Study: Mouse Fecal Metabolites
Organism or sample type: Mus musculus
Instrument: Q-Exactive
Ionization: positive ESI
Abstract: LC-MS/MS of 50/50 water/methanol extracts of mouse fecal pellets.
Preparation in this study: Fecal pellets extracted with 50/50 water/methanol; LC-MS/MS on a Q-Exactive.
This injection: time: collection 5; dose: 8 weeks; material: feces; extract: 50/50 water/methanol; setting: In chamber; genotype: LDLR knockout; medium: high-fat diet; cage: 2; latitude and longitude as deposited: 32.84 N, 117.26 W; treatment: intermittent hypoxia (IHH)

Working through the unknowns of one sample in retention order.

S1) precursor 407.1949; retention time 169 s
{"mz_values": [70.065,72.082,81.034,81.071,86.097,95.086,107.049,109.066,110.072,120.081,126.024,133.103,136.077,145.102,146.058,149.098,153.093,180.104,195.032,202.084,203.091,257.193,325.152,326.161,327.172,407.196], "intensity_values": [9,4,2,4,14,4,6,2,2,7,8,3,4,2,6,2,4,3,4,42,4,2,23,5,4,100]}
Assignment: Best ion formula, uncertain: C22H28N2NaO4+. This ion alone may not settle the call. (p = 0.78)

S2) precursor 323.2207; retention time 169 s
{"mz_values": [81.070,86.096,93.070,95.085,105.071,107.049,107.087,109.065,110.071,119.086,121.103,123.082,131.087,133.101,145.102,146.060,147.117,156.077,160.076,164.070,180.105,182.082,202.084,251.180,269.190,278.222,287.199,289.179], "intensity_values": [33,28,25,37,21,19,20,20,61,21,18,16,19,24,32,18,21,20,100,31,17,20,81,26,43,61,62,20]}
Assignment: Losses from the precursor: 2 H2O to 287.199, 3 H2O to 269.190. By mass alone: 145.102 C11H13+, 95.085 C7H11+, 93.070 C7H9+, 86.096 C5H12N+, 81.070 C6H9+.

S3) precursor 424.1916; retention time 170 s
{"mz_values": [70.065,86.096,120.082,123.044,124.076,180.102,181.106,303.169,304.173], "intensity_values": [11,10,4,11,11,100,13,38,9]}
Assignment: By mass alone: 86.096 C5H12N+, 70.065 C4H8N+.

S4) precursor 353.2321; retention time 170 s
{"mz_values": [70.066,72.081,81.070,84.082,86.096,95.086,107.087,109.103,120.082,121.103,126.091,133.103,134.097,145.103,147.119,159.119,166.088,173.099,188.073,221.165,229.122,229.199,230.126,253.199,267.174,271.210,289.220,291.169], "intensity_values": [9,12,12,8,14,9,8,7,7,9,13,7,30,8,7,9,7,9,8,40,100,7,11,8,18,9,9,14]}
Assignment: By mass alone: 134.097 C9H12N+, 86.096 C5H12N+, 81.070 C6H9+, 72.081 C4H10N+, 70.066 C4H8N+.

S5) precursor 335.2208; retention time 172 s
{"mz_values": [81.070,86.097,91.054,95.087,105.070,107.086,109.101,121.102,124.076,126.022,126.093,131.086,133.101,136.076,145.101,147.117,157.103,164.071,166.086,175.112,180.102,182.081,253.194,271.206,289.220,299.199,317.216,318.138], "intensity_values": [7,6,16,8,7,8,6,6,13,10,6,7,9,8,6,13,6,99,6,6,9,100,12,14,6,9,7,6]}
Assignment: The ion is C20H31O4+. A better scan would help confirm this. Much of the strong signal is not assigned to this ion.

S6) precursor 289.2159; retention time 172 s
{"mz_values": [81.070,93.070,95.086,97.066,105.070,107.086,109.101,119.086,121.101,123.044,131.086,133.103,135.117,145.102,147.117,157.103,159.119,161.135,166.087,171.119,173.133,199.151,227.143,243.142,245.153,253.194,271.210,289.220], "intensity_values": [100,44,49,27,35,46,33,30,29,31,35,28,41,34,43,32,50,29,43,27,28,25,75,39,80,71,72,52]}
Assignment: Candidate ion formulas, none certain: C19H29O2+ 0.37. Losses from the precursor: 2 H2O to 253.194. By mass alone: 147.117 C11H15+, 107.086 C8H11+, 95.086 C7H11+, 93.070 C7H9+, 81.070 C6H9+.

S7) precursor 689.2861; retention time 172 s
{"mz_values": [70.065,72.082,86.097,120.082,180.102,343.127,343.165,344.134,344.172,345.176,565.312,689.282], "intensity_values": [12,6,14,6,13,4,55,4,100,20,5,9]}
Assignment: By mass alone: 86.097 C5H12N+, 72.082 C4H10N+, 70.065 C4H8N+.

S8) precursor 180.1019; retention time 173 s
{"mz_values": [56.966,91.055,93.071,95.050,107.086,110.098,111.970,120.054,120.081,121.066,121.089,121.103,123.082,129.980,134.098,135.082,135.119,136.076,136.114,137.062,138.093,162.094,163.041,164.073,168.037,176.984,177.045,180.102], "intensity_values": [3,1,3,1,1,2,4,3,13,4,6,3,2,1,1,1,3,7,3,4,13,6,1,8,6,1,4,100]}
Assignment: The ion is C10H14NO2+. A better scan would help confirm this.

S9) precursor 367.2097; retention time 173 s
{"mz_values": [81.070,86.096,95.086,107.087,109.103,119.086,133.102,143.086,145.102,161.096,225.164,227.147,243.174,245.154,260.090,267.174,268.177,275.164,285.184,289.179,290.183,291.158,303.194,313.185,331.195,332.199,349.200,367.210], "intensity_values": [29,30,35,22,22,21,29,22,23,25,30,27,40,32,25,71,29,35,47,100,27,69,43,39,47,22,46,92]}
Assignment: Losses from the precursor: H2O to 349.200, CH2O2 + H2O to 303.194. By mass alone: 145.102 C11H13+, 133.102 C10H13+, 95.086 C7H11+, 86.096 C5H12N+, 81.070 C6H9+.

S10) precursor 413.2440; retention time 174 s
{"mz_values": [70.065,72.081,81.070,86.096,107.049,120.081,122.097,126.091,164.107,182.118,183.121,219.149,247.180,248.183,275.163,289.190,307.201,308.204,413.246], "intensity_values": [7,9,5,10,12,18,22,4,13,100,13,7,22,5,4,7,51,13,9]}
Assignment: Best ion formula, uncertain: C24H33N2O4+. A better scan would help confirm this. (p = 0.75)

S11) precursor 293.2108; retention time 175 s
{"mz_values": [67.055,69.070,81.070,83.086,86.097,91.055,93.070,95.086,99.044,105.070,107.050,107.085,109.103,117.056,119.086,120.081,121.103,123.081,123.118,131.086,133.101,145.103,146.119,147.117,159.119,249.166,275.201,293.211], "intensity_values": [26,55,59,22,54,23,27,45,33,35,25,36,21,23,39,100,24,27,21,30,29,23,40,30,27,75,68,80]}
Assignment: Losses from the precursor: H2O to 275.201. By mass alone: 119.086 C9H11+, 95.086 C7H11+, 86.097 C5H12N+, 81.070 C6H9+, 69.070 C5H9+.

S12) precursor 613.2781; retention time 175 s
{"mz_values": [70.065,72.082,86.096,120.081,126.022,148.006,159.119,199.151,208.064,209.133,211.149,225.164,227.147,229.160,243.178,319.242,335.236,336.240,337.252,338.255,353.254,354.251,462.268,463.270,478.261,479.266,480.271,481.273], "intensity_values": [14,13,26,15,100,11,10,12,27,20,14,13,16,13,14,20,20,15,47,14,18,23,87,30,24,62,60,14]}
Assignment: Fragments: 479.266 C23H43O8S+, 126.022 C2H8NO3S+. Best ion formula, uncertain: C26H49N2O10S2+. (p = 0.56).
Chance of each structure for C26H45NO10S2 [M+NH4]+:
- 3-Sulfocholyltaurine, CC(CCC(=O)NCCS(=O)(=O)O)C1CCC2C3C(O)CC4CC(OS(=O)(=O)O)CCC4(C)C3CC(O)C12C (12%)
- none of these (88%)

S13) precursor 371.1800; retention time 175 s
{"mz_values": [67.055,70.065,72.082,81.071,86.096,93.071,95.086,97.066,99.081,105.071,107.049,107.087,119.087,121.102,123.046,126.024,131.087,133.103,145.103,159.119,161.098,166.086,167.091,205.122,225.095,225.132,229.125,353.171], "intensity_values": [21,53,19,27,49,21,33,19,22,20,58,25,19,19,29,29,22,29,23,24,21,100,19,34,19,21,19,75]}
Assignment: Losses from the precursor: H2O to 353.171. By mass alone: 107.087 C8H11+, 95.086 C7H11+, 86.096 C5H12N+, 81.071 C6H9+, 70.065 C4H8N+.

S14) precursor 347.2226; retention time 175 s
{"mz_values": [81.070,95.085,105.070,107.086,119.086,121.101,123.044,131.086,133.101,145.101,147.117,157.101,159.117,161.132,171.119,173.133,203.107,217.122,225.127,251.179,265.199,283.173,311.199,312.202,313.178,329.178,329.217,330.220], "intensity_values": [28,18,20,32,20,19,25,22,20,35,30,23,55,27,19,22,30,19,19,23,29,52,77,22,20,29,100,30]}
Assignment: Likely formula C21H30O4 ([M+H]+, ion C21H31O4+). (p = 0.82)

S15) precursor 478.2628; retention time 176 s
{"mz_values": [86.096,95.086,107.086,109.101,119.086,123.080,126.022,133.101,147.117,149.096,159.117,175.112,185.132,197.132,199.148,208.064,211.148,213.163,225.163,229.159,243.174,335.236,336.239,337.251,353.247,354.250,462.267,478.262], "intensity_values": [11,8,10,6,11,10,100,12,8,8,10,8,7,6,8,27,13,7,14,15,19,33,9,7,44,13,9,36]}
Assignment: Main product ions: 353.247 C24H33O2+, 126.022 C2H8NO3S+. Likely formula C26H43NO7S ([M+H-2H2O]+, ion C26H40NO5S+). (p = 0.73).
Chance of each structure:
- CC(CCC(=O)NCCS(=O)(=O)O)C1CCC2C3C=CC4CC(=O)CCC4(C)C3CC(O)C12C as [M+H-H2O]+ (in silico) (7%)
- CC(CCC(=O)NCCS(=O)(=O)O)C1CCC2=C3CCC4CC(=O)CCC4(C)C3C=CC21C as [M+H]+ (in silico) (4%)
- none of these (89%)

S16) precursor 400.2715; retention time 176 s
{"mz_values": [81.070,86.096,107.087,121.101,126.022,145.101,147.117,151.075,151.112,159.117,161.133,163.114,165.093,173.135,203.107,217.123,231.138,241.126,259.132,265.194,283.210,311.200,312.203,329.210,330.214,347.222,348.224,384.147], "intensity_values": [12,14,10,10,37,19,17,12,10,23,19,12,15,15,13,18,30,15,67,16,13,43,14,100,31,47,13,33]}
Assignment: Likely formula C21H34O6 ([M+NH4]+, ion C21H38NO6+). A better scan would help confirm this. (p = 0.76)

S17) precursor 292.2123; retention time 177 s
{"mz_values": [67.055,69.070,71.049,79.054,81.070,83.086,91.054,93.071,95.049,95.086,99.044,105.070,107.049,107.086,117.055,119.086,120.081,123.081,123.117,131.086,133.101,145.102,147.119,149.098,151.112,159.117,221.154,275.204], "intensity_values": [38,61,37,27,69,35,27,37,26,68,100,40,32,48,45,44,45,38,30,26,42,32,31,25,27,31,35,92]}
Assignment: Best ion formula, uncertain: C14H30NO5+. This ion alone may not settle the call. (p = 0.83)

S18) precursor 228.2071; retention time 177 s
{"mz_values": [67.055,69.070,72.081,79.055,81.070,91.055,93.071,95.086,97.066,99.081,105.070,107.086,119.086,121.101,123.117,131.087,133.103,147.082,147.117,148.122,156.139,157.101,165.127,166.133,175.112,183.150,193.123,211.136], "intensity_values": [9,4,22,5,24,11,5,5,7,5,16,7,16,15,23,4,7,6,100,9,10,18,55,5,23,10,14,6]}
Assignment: Best ion formula, uncertain: C12H26N3O+. This spectrum alone may not be enough to confirm it.

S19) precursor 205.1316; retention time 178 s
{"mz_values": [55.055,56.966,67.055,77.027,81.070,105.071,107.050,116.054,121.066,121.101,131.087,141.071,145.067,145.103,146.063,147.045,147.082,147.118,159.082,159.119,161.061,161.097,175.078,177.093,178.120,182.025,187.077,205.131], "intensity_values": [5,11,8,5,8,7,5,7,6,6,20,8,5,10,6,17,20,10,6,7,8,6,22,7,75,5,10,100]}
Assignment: Best ion formula, uncertain: C10H18N2NaO+. A better scan would help confirm this.
